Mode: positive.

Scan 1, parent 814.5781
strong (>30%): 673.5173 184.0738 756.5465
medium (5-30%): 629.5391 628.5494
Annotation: Tentatively the lipid PC O-40:8;O (C48H82NO8P, [M+H-H2O]+). Estimated probability 0.57. Eluted at 6.0 min.
Peak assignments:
- 184.0738 = C5H15NO4P+
- 756.5465 = C46H77O6P+•

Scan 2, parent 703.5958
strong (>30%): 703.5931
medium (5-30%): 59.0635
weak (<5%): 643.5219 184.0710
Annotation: Composition C43H79N2O5+; not identified further. Another ion of the same compound would help confirm this. Eluted at 8.1 min.

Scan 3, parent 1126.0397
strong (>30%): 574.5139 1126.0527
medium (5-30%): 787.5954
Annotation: Composition C70H138N2NaO6+; not identified further. Another ion of the same compound would help confirm this. Eluted at 7.2 min.

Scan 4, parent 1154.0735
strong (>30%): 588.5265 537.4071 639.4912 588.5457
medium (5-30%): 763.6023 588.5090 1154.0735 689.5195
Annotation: Ion formula probably C72H142N2NaO6+. Another ion of the same compound would help confirm this. Eluted at 7.5 min.

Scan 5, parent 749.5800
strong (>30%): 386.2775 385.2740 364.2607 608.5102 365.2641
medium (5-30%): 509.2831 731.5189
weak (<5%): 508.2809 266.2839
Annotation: Candidate ion formulas, none certain: C40H82N2O8P+ (score 0.32, explains 80%). Eluted at 6.4 min.

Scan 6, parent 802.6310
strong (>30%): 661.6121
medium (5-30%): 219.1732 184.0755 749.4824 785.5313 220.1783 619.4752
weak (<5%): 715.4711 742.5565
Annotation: Ion formula probably C45H89NO8P+. Likely class: Glycerophospholipids. Estimated probability 0.83. Eluted at 8.5 min.
Peak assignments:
- 184.0755 = C12H10NO+
- 219.1732 = C15H23O+
- 661.6121 = C43H81O4+

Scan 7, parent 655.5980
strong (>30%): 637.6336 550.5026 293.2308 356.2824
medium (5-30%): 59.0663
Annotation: Composition C39H79N2O5+; not identified further. Another ion of the same compound would help confirm this. Eluted at 8.4 min.

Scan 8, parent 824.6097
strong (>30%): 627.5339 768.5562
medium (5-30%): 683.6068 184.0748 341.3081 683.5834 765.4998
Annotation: Ion formula probably C45H88NNaO8P+. Another ion of the same compound would help confirm this. Estimated probability 0.77. Eluted at 7.8 min.
Peak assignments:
- 184.0748 = C12H10NO+
- 341.3081 = C24H39N+•
- 627.5339 = C39H72NaO4+
- 768.5562 = C41H80NNaO8P+ (loss of C4H8)

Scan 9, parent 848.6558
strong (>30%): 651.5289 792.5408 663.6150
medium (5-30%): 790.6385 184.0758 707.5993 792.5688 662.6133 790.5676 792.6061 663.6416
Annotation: Ion formula probably C48H91NNaO9+. Another ion of the same compound would help confirm this. Estimated probability 0.75. Eluted at 7.7 min.
Peak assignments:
- 184.0758 = C12H10NO+

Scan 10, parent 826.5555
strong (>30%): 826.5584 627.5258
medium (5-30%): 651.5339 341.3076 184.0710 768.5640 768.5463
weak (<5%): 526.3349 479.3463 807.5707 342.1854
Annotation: Ion formula probably C45H81NO10P+. The call may need more than this one scan. Estimated probability 0.68. Eluted at 6.0 min.
Ranked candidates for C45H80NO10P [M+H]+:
- CCCCCC=CCC=CCC=CCC=CCCCC(=O)OC(COC(=O)CCCCCCCCCCCCCCCCC)COP(=O)(O)OCCNCC(=O)O (15%)
- none of these (85%)
Peak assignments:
- 341.3076 = C24H39N+•
- 342.1854 = C24H24NO+
- 826.5584 = C45H81NO10P+ (precursor)

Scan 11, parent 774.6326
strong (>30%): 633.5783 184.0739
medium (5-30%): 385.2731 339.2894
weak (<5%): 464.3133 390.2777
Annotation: Probably PC O-36:1, C44H88NO7P, as [M+H]+. Estimated probability 0.79. Eluted at 7.9 min.
Peak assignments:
- 184.0739 = C5H15NO4P+
- 339.2894 = C21H39O3+
- 464.3133 = C23H47NO6P+
- 633.5783 = C41H77O4+

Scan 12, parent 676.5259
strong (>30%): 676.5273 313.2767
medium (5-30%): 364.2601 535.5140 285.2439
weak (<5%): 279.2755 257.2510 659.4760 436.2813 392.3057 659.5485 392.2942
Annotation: Tentatively the lipid PE O-32:1 (C37H74NO7P, [M+H]+). Estimated probability 0.61. Eluted at 7.1 min.
Peak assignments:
- 285.2439 = C17H33O3+
- 313.2767 = C22H35N+•
- 364.2601 = C18H39NO4P+
- 392.2942 = C20H43NO4P+
- 436.2813 = C21H43NO6P+
- 676.5273 = C37H75NO7P+ (precursor)

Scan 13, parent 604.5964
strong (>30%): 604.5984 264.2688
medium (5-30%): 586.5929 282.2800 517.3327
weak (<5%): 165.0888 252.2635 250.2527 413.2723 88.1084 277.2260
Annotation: Probably Cer 40:1;O2, C40H79NO3, as [M+H-H2O]+. Estimated probability 0.73. Eluted at 8.5 min.
Peak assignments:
- 250.2527 = C17H32N+
- 264.2688 = C18H34N+
- 282.2800 = C18H36NO+
- 586.5929 = C40H76NO+ (loss of H2O)
- 604.5984 = C40H78NO2+ (precursor)

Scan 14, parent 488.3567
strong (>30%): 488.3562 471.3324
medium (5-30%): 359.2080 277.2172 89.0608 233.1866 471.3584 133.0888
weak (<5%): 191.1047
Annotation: Tentatively CC(C)(C)CC(C)(C)c1ccc(OCCOCCOCCOCCOCCOCCO)cc1 or a related isomer (C26H46O7, [M+NH4]+). Estimated probability 0.53. Eluted at 7.5 min.
Ranked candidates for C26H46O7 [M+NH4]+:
- CC(C)(C)CC(C)(C)c1ccc(OCCOCCOCCOCCOCCOCCO)cc1 (45%)
- none of these (55%)
Peak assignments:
- 359.2080 = C18H31O7+
- 471.3324 = C26H47O7+ (loss of NH3)
- 488.3562 = C26H50NO7+ (precursor)

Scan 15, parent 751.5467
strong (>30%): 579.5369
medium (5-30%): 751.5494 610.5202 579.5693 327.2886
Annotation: Ion formula probably C40H80O10P+. Eluted at 6.3 min.
Peak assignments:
- 327.2886 = C20H39O3+
- 579.5369 = C37H71O4+
- 579.5693 = C38H75O3+
- 751.5494 = C40H80O10P+ (precursor)

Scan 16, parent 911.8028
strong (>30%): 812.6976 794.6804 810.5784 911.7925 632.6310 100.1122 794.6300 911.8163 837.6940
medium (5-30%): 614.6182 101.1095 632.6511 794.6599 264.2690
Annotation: Tentatively the lipid HexCer 48:2;O2 (C54H103NO8, [M+NH4]+). Eluted at 8.4 min.

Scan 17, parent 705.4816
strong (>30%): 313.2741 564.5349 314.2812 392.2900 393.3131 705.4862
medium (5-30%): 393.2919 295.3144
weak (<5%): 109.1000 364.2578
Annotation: Ion formula probably C43H70KO5+. Eluted at 7.6 min.
Peak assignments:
- 313.2741 = C19H37O3+
- 392.2900 = C24H40O4+•
- 705.4862 = C43H70KO5+ (precursor)

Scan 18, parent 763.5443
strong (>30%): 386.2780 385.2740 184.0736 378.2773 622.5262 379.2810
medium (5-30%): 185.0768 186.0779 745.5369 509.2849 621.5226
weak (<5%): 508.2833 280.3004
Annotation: Ion formula probably C44H77NO7P+. What was isolated is the M+1 isotope of that ion. Estimated probability 0.67. Eluted at 6.8 min.

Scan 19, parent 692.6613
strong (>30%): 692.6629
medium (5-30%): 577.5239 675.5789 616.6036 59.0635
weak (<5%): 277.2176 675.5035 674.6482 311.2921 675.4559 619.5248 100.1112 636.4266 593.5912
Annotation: Low-mass fragments fit 100.1112 C6H14N+. Eluted at 8.3 min.

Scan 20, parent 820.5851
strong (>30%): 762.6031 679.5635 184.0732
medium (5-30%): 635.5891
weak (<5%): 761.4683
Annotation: Ion formula probably C47H83NO8P+. Eluted at 7.5 min.

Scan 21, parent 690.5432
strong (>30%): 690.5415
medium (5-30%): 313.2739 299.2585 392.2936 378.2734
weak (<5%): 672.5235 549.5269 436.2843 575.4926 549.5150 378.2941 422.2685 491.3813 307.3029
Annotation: C38H77NO7P+; most likely C38H76NO7P as [M+H]+. No structure assigned. Estimated probability 0.89. Eluted at 7.3 min.
Peak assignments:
- 299.2585 = C18H35O3+
- 313.2739 = C19H37O3+
- 392.2936 = C20H43NO4P+
- 422.2685 = C20H41NO6P+
- 436.2843 = C21H43NO6P+
- 549.5269 = C36H69O3+
- 690.5415 = C38H77NO7P+ (precursor)

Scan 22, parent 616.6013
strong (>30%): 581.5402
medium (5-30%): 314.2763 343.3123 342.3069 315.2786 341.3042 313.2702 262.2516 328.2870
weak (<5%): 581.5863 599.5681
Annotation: Composition C41H78NO2+; not identified further. Another ion of the same compound would help confirm this. Much of the strong signal is not assigned to this ion. Eluted at 8.3 min.

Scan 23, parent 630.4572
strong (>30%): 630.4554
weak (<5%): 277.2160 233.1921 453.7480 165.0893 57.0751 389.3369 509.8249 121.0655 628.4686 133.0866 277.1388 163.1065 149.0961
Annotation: Low-mass fragments fit 133.0866 C6H13O3+, 121.0655 C8H9O+. Possible markers: 133.0866 (polyethylene glycol unit). Eluted at 5.7 min.

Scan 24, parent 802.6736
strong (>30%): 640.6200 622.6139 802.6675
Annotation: Losses from the precursor: C6H10O5 to 640.6200, C6H12O6 to 622.6139. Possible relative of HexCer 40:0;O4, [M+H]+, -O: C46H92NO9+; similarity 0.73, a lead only. Eluted at 7.9 min.

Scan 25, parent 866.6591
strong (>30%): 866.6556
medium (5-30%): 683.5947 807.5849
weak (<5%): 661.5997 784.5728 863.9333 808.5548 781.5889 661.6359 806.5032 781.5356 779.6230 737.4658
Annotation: Tentatively the lipid PC 40:1 (C48H94NO8P, [M+Na]+). Estimated probability 0.51. Eluted at 8.6 min.
Peak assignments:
- 807.5849 = C45H85NaO8P+ (loss of C3H9N)
- 866.6556 = C48H94NNaO8P+ (precursor)

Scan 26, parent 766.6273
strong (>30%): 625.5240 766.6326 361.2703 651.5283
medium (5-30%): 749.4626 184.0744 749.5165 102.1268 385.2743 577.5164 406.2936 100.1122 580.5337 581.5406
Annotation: Low-mass fragments fit 102.1268 C6H16N+, 100.1122 C6H14N+. Eluted at 7.6 min.

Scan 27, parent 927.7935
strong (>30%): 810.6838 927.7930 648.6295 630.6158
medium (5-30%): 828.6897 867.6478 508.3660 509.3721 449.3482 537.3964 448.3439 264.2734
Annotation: Tentatively the lipid HexCer 48:2;O3 (C54H103NO9, [M+NH4]+). Estimated probability 0.55. Eluted at 8.2 min.
Peak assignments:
- 448.3439 = C27H46NO4+
- 449.3482 = C24H49O7+
- 537.3964 = C28H57O9+
- 630.6158 = C42H80NO2+
- 648.6295 = C42H82NO3+
- 810.6838 = C48H92NO8+
- 828.6897 = C48H94NO9+ (loss of C6H13N)
- 927.7930 = C54H107N2O9+ (precursor)

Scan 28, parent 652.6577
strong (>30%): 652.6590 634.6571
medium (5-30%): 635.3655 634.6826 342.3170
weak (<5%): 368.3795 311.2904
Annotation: Ion formula probably C42H86NO3+. Eluted at 8.5 min.

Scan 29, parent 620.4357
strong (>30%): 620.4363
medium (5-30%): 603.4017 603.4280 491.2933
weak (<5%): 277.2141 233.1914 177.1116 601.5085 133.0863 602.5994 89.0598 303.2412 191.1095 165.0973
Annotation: Ion formula probably C32H62NO10+. The call may need more than this one scan. Eluted at 7.6 min.

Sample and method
Organism or sample type: Rattus norvegicus
Study design: Rats selectively bred for low (LCR) or high (HCR) running capacity were sampled at rest or after 10 minutes of exercise. Mitochondria isolated from gastrocnemius muscle were profiled by lipidomics-style LC-MS. The design compares exercise versus rest and the two lines.
Strain: low capacity runner (LCR)
Method: positive mode
Treatment: rest (no exercise)
Material: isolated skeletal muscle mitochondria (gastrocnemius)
Dataset: Metabolomics Workbench ST000671 - GNPS - LCR/HCR rat mitochondrial study
MassIVE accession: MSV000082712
